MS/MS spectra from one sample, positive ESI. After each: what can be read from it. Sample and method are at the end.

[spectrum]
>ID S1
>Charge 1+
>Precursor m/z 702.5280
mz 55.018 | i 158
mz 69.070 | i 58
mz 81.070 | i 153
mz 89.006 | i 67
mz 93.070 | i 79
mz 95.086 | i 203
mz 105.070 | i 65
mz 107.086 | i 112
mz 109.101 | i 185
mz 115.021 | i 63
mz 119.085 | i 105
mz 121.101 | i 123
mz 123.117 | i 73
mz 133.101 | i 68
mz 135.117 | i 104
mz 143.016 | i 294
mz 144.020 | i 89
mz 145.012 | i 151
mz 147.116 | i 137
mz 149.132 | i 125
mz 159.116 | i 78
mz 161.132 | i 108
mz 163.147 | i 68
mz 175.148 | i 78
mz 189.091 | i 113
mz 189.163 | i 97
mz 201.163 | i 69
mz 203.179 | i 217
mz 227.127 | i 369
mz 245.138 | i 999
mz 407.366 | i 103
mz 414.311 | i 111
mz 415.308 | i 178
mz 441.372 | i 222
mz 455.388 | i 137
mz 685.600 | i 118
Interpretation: Low-mass fragments fit 163.147 C12H19+, 161.132 C12H17+, 159.116 C12H15+, 149.132 C11H17+, 147.116 C11H15+, 135.117 C10H15+, 133.101 C10H13+, 123.117 C9H15+, 121.101 C9H13+, 119.085 C9H11+, 109.101 C8H13+, 105.070 C8H9+, 95.086 C7H11+, 93.070 C7H9+, 81.070 C6H9+, 69.070 C5H9+. Tentative formulas, best first: C42H72NO7+, score 0.40. Eluted at 21.6 min.

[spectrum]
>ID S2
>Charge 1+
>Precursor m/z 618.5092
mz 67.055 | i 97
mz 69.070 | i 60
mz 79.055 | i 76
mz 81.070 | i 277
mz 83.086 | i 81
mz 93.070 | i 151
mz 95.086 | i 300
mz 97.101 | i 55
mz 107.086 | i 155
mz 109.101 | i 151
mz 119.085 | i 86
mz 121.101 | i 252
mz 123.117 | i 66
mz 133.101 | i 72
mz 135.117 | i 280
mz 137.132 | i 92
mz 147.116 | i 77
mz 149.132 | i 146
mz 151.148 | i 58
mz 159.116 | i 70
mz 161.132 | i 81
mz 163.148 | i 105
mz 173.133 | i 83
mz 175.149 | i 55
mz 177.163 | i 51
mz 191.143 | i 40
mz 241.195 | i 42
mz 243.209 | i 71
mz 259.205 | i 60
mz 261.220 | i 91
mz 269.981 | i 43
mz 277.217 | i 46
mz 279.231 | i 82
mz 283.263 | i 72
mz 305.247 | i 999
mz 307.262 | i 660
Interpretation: Tentative formulas, best first: C38H68NO5+, score 0.55. The first would be C38H64O5 as [M+NH4]+. Under C38H68NO5+: fragments: 307.262 C20H35O2+, 305.247 C20H33O2+, 283.263 C18H35O2+, 279.231 C18H31O2+, 277.217 C18H29O2+, 261.220 C18H29O+, 259.205 C18H27O+, 241.195 C18H25+, 191.143 C13H19O+, 177.163 C13H21+, 175.149 C13H19+, 173.133 C13H17+, 163.148 C12H19+, 161.132 C12H17+, 159.116 C12H15+, 151.148 C11H19+, 149.132 C11H17+, 147.116 C11H15+, 137.132 C10H17+, 135.117 C10H15+, 133.101 C10H13+, 123.117 C9H15+, 121.101 C9H13+, 119.085 C9H11+, 109.101 C8H13+, 107.086 C8H11+, 97.101 C7H13+, 95.086 C7H11+, 93.070 C7H9+, 83.086 C6H11+, 81.070 C6H9+, 79.055 C6H7+, 69.070 C5H9+, 67.055 C5H7+. Eluted at 21.2 min.

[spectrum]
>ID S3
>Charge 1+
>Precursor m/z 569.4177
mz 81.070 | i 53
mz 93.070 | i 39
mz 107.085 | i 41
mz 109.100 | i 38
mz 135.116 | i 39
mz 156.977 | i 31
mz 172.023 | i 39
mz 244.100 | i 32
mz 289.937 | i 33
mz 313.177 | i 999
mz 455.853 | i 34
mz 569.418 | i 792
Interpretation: Tentative formulas, best first: C29H62O8P+, score 0.12. Eluted at 21.0 min.

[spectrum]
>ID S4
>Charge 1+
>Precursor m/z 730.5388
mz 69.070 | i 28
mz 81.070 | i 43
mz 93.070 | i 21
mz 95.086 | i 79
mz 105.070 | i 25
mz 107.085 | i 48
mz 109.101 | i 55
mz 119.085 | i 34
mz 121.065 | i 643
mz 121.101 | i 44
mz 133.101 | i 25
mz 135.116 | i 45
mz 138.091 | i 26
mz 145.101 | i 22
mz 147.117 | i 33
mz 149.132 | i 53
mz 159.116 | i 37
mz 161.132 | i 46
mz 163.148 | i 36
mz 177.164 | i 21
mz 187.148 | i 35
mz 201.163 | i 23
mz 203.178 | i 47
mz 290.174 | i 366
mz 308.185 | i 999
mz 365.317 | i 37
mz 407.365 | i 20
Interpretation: Tentative formulas, best first: C47H72NO5+, score 0.65; C40H77NO8P+, score 0.15. Under C47H72NO5+: peaks explained: 308.185 C17H26NO4+, 290.174 C17H24NO3+, 203.178 C15H23+, 161.132 C12H17+, 149.132 C11H17+, 135.116 C10H15+, 121.101 C9H13+, 121.065 C8H9O+, 109.101 C8H13+, 107.085 C8H11+, 95.086 C7H11+, 81.070 C6H9+. Eluted at 21.5 min.

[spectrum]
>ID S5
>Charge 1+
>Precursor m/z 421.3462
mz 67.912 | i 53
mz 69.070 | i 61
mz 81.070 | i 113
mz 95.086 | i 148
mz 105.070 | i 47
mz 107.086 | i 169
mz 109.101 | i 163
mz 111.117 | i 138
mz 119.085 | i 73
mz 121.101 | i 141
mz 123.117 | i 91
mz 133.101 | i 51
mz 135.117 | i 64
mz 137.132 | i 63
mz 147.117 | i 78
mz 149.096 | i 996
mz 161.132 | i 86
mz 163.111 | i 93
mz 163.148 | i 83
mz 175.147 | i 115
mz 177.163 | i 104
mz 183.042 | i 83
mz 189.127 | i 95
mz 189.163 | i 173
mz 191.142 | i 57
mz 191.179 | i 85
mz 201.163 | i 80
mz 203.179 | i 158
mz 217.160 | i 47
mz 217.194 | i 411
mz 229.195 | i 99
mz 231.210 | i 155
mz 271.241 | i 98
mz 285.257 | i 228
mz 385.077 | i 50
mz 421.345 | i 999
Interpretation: Ion formula probably C30H45O+. Likely class: Prenol lipids. Estimated probability 0.84. Eluted at 21.2 min.
Peak formulas, by exact mass: 69.070 = C5H9+ | 81.070 = C6H9+ | 95.086 = C7H11+ | 105.070 = C8H9+ | 107.086 = C8H11+ | 109.101 = C8H13+ | 111.117 = C8H15+ | 119.085 = C9H11+ | 121.101 = C9H13+ | 123.117 = C9H15+ | 133.101 = C10H13+ | 135.117 = C10H15+ | 137.132 = C10H17+ | 147.117 = C11H15+ | 149.096 = C10H13O+ | 161.132 = C12H17+ | 163.111 = C11H15O+ | 163.148 = C12H19+ | 175.147 = C13H19+ | 177.163 = C13H21+ | 189.127 = C13H17O+ | 189.163 = C14H21+ | 191.142 = C13H19O+ | 191.179 = C14H23+ | 201.163 = C15H21+ | 203.179 = C15H23+ | 217.194 = C16H25+ | 229.195 = C17H25+ loss of C13H20O | 231.210 = C17H27+ loss of C13H18O | 271.241 = C20H31+ loss of C10H14O | 285.257 = C21H33+ loss of C9H12O | 421.345 = precursor

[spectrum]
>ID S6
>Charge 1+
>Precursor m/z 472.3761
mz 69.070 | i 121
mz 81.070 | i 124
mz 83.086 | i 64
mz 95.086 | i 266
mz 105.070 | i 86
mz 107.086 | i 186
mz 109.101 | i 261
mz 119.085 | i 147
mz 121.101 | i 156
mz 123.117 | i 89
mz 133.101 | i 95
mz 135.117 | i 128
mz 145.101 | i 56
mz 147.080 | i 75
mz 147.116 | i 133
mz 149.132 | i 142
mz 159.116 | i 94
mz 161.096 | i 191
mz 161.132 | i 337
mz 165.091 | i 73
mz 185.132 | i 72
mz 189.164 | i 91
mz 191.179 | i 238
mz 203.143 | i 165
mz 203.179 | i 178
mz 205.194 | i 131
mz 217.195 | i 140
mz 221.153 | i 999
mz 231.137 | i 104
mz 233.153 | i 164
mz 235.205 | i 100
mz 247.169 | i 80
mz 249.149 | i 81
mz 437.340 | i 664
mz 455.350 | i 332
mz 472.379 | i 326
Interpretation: Losses from the precursor: NH3 to 455.350, H2O + NH3 to 437.340. Low-mass fragments fit 165.091 C10H13O2+, 161.132 C12H17+, 159.116 C12H15+, 149.132 C11H17+, 147.116 C11H15+, 147.080 C10H11O+, 145.101 C11H13+, 135.117 C10H15+, 133.101 C10H13+, 123.117 C9H15+, 121.101 C9H13+, 119.085 C9H11+, 109.101 C8H13+, 105.070 C8H9+, 95.086 C7H11+, 81.070 C6H9+, 69.070 C5H9+. Eluted at 21.3 min.

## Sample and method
Source: Solanum cladotrichum
Acquired on: Q Exactive Plus
Preparation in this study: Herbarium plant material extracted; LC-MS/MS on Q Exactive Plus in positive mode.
Study design: Herbarium leaf specimens from 15 Solanum species were profiled by untargeted LC-MS/MS. The design is a survey of species chemistry, with no treatment groups.
Method: positive mode, Q Exactive Plus
Material: herbarium plant specimen
Data set: RFA Herbarium Solanum samples 2018
Keywords: Solanum, Herbarium
